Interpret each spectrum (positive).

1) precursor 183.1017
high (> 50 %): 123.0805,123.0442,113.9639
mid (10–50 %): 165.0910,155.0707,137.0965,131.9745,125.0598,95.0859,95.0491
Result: C10H15O3+; most likely C10H14O3 as [M+H]+. No structure assigned. Retention time: 5.9 min.
Annotated peaks: 165.0910: C10H13O2+ (loss of H2O) | 155.0707: C8H11O3+ (loss of C2H4) | 137.0965: C9H13O+ (loss of CH2O2) | 125.0598: C7H9O2+ (loss of C3H6O) | 123.0442: C7H7O2+ (loss of C3H8O) | 95.0859: C7H11+ (loss of C3H4O3) | 95.0491: C6H7O+ (loss of C4H8O2)

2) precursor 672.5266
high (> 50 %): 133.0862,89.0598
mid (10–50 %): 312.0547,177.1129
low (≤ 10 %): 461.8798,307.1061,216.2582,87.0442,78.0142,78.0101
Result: C34H74NO11+; most likely C34H70O11 as [M+NH4]+. No structure assigned. Class: Organooxygen compounds. Retention time: 6.3 min.
Candidates for C34H70O11 [M+NH4]+, with the chance of each: 0.28 CCCCCCCCCCCCCCOCCOCCOCCOCCOCCOCCOCCOCCOCCOCCO | 0.05 CCCCCCCCCCCCC(C)OCCOCCOCCOCCOCCOCCOCCOCCOCCOCCO (in silico) | 0.67 other
Annotated peaks: 177.1129: C8H17O4+ | 133.0862: C6H13O3+ | 89.0598: C4H9O2+ | 87.0442: C4H7O2+

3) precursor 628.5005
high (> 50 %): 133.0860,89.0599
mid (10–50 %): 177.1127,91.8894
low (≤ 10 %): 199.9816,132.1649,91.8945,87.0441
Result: Tentatively CCCCCCCCCCCCCCOCCOCCOCCOCCOCCOCCOCCOCCOCCO or a related isomer (C32H66O10, [M+NH4]+). Class: Organooxygen compounds. Retention time: 6.3 min.
Candidates for C32H66O10 [M+NH4]+, with the chance of each: 0.65 CCCCCCCCCCCCCCOCCOCCOCCOCCOCCOCCOCCOCCOCCO | 0.35 other
Annotated peaks: 177.1127: C8H17O4+ | 133.0860: C6H13O3+ | 89.0599: C4H9O2+ | 87.0441: C4H7O2+

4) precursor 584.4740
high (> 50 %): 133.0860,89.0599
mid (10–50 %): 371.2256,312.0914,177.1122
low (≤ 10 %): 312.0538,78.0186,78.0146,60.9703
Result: Tentatively CCCCCCCCCCCCCCOCCOCCOCCOCCOCCOCCOCCOCCO or a related isomer (C30H62O9, [M+NH4]+). Retention time: 6.3 min.
Candidates for C30H62O9 [M+NH4]+, with the chance of each: 0.59 CCCCCCCCCCCCCCOCCOCCOCCOCCOCCOCCOCCOCCO | 0.41 other
Annotated peaks: 177.1122: C8H17O4+ | 133.0860: C6H13O3+ | 89.0599: C4H9O2+

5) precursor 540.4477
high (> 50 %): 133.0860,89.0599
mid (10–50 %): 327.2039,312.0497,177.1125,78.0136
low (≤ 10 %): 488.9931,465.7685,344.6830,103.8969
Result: Tentatively CCCCCCCCCCCCCCOCCOCCOCCOCCOCCOCCOCCO or a related isomer (C28H58O8, [M+NH4]+). This scan alone may not settle the call. Retention time: 6.4 min.
Candidates for C28H58O8 [M+NH4]+, with the chance of each: 0.57 CCCCCCCCCCCCCCOCCOCCOCCOCCOCCOCCOCCO | 0.43 other

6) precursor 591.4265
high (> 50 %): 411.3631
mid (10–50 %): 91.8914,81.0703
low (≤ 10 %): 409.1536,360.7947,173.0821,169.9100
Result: Ion formula probably C35H59O7+. Retention time: 6.4 min.
Annotated peaks: 411.3631: C29H47O+ (loss of C6H12O6) | 81.0703: C6H9+

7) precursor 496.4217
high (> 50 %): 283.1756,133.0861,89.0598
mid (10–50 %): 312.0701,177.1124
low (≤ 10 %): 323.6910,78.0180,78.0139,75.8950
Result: C26H58NO7+; most likely C26H54O7 as [M+NH4]+. No structure assigned. Retention time: 6.4 min.
Candidates for C26H54O7 [M+NH4]+, with the chance of each: 0.30 3,6,9,12,15,18-Hexaoxadotriacontan-1-ol, CCCCCCCCCCCCCCOCCOCCOCCOCCOCCOCCO | 0.07 CCCCCCCCCCCCC(C)OCCOCCOCCOCCOCCOCCO (in silico) | 0.63 other
Annotated peaks: 283.1756: C12H27O7+

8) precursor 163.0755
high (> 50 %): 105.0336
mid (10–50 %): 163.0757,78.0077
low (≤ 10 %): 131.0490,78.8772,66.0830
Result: C10H11O2+; most likely C10H10O2 as [M+H]+. No structure assigned. Retention time: 6.6 min.
Candidates for C10H10O2 [M+H]+, with the chance of each: 0.40 [6-(2-methoxyethenyl)cyclohexa-2,4-dien-1-ylidene]methanone, COC=CC1C=CC=CC1=C=O | 0.16 1-(7-methoxycyclohepta-1,3,4,6-tetraen-1-yl)ethanone, COC1=CC=C=CC=C1C(C)=O | 0.11 Allyl benzoate, C=CCOC(=O)c1ccccc1 | 0.33 other
Annotated peaks: 163.0757: C10H11O2+ (precursor) | 131.0490: C9H7O+ (loss of CH4O) | 105.0336: C7H5O+ (loss of C3H6O)

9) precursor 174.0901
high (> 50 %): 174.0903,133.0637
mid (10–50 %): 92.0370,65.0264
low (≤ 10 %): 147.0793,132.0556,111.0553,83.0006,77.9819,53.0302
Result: Precursor loses HCN to 147.0793. Low-mass fragments fit 132.0556 C7H6N3+. Retention time: 7.8 min.

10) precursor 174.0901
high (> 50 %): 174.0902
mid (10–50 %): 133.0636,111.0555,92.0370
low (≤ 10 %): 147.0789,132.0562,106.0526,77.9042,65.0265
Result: Precursor loses HCN to 147.0789. Low-mass fragments fit 132.0562 C7H6N3+. Retention time: 9.1 min.

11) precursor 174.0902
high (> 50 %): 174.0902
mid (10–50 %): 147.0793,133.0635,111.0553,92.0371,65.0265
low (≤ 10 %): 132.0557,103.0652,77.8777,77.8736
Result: Precursor loses HCN to 147.0793. Low-mass fragments fit 132.0557 C7H6N3+. Retention time: 9.6 min.

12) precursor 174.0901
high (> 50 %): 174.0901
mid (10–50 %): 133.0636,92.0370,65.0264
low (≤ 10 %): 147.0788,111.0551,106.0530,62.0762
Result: Precursor loses HCN to 147.0788. Retention time: 10.1 min.

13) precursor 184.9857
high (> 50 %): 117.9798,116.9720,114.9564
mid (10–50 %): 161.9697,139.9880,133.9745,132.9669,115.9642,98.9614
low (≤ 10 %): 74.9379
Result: Reads as inorganic or metal-containing ion. Retention time: 10.2 min.

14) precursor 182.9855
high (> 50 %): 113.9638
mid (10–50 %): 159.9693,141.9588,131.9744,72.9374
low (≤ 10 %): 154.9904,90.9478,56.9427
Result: Reads as inorganic or metal-containing ion. Retention time: 10.2 min.

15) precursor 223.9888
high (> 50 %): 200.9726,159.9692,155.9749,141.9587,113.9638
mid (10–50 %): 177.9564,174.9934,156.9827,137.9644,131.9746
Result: Reads as inorganic or metal-containing ion. Retention time: 10.2 min.

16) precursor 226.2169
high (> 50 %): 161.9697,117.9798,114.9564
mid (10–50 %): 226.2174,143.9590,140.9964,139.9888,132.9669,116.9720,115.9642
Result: Ion formula probably C14H28NO+. The call may need more than this one scan. Some main peaks are unassigned, so the spectrum may be mixed. Retention time: 10.2 min.

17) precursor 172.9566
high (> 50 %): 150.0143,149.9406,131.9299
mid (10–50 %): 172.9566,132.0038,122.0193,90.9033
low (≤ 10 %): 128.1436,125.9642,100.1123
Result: Probably not a sample metabolite as such: iron adduct ion, FeC4H6N2Cl+. Retention time: 10.3 min.

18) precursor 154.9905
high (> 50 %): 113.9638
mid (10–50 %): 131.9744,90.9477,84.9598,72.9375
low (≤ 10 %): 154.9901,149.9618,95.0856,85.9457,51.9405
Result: Reads as inorganic or metal-containing ion. Retention time: 10.3 min.

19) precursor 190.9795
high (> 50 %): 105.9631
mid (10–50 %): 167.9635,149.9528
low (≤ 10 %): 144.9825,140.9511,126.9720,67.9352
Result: Reads as inorganic or metal-containing ion. Retention time: 10.3 min.

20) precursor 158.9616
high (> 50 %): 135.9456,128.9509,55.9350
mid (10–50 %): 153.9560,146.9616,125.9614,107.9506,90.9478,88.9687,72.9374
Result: Reads as inorganic or metal-containing ion. Retention time: 10.3 min.

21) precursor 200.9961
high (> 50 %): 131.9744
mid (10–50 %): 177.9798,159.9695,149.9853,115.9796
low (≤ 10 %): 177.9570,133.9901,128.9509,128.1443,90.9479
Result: Reads as inorganic or metal-containing ion. Retention time: 10.3 min.

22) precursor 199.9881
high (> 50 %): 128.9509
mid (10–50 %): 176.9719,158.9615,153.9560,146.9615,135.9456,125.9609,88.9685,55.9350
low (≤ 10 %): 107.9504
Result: Reads as inorganic or metal-containing ion. Retention time: 10.3 min.

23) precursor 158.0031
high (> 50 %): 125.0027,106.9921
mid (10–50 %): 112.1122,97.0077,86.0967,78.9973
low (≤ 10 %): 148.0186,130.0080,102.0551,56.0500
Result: No annotation. Retention time: 10.3 min.

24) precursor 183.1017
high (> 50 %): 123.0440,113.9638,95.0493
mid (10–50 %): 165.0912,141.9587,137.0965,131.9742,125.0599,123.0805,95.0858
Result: C10H15O3+; most likely C10H14O3 as [M+H]+. No structure assigned. Retention time: 10.7 min.
Annotated peaks: 165.0912: C10H13O2+ (loss of H2O) | 137.0965: C9H13O+ (loss of CH2O2) | 125.0599: C7H9O2+ (loss of C3H6O) | 123.0440: C7H7O2+ (loss of C3H8O) | 95.0858: C7H11+ (loss of C3H4O3) | 95.0493: C6H7O+ (loss of C4H8O2)

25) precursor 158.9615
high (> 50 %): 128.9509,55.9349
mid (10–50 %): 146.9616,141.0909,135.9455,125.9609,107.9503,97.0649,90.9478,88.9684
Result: Reads as inorganic or metal-containing ion. Retention time: 10.8 min.

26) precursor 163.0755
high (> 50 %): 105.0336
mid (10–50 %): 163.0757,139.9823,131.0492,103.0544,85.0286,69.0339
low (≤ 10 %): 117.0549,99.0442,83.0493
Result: C10H11O2+; most likely C10H10O2 as [M+H]+. No structure assigned. Retention time: 10.9 min.
Candidates for C10H10O2 [M+H]+, with the chance of each: 0.62 Benzoylacetone, CC(=O)CC(=O)c1ccccc1 | 0.38 other
Annotated peaks: 163.0757: C10H11O2+ (precursor) | 131.0492: C9H7O+ (loss of CH4O) | 105.0336: C7H5O+ (loss of C3H6O) | 103.0544: C8H7+ (loss of C2H4O2) | 99.0442: C5H7O2+ (loss of C5H4) | 85.0286: C4H5O2+ (loss of C6H6) | 83.0493: C5H7O+ (loss of C5H4O) | 69.0339: C4H5O+ (loss of C6H6O)

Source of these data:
Sample origin: Homo sapiens
Acquired on: Q Exactive
Run details: material: skin swab
Project: Pharm vs Control Skin study
